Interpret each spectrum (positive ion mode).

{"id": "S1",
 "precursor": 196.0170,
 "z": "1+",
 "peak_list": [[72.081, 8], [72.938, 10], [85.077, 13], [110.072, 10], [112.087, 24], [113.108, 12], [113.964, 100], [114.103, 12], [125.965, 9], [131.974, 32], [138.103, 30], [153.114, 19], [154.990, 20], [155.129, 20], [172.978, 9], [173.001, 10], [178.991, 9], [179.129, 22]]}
Reads as iron adduct ion (FeC6H10N3O+). (p = 0.95). Elutes at 17.4 min.

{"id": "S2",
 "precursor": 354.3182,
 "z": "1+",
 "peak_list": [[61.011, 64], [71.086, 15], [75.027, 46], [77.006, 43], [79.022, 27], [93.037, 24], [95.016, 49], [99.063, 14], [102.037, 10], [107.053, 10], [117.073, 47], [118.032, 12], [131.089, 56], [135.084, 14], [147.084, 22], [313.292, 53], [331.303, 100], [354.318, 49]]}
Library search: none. Formula: undetermined. Small ions: 71.086 C5H11+. Elutes at 17.4 min.

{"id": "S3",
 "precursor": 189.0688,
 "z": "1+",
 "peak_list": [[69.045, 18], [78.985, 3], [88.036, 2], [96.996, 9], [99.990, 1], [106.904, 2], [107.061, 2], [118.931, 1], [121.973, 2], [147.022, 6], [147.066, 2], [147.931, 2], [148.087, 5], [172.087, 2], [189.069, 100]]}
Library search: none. Formula: undetermined. Neutral losses: C3H6 to 147.022. Small ions: 69.045 C3H5N2+. Elutes at 17.4 min.

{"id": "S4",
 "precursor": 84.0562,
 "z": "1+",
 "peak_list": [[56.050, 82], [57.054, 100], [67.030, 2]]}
Likely formula C3H5N3 ([M+H]+, ion C3H6N3+). Elutes at 17.5 min.

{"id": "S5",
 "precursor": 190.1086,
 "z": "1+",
 "peak_list": [[110.072, 7, "C5H8N3+ (C4H4N2 lost)"], [111.079, 5], [121.966, 19], [122.071, 13, "C6H8N3+ (C3H4N2 lost)"], [136.087, 5, "C7H10N3+ (C2H2N2 lost)"], [144.982, 6], [147.067, 7, "C7H7N4+ (C2H5N lost)"], [148.087, 12, "C8H10N3+ (CH2N2 lost)"], [148.996, 6], [149.045, 10], [149.082, 43, "C7H9N4+ (C2H3N lost)"], [150.090, 29, "C7H10N4+•"], [163.098, 15, "C8H11N4+ (HCN lost)"], [167.007, 11], [167.024, 6], [167.056, 17], [173.082, 18, "C9H9N4+ (NH3 lost)"], [190.109, 100, "C9H12N5+ precursor"]]}
Tentative composition C9H12N5+. (p = 0.76). Elutes at 17.5 min.

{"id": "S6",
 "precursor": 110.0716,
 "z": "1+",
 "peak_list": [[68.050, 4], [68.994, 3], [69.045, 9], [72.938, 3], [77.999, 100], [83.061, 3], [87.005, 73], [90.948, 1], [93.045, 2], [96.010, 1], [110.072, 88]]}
Likely formula C5H7N3 ([M+H]+, ion C5H8N3+). Much of the strong signal is not assigned to this ion. Elutes at 17.5 min.

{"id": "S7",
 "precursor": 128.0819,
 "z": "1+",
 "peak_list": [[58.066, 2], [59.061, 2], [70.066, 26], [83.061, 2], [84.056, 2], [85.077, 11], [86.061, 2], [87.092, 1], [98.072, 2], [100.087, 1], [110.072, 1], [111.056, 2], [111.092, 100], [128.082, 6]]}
Tentative composition C5H10N3O+. Much of the strong signal is not assigned to this ion. Elutes at 17.5 min.

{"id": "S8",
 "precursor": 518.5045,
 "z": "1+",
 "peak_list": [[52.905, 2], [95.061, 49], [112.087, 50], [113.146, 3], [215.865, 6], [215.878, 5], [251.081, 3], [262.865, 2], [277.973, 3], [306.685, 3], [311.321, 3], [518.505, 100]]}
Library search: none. Candidate ion formulas, none certain: C33H64N3O+ (47% of fragment height). Small ions: 112.087 C5H10N3+, 95.061 C5H7N2+. Elutes at 17.5 min.

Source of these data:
MS platform: Q Exactive
Method: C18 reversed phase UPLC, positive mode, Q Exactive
Run type: blank
Study: Massive Cotton pos gutcontent faeces
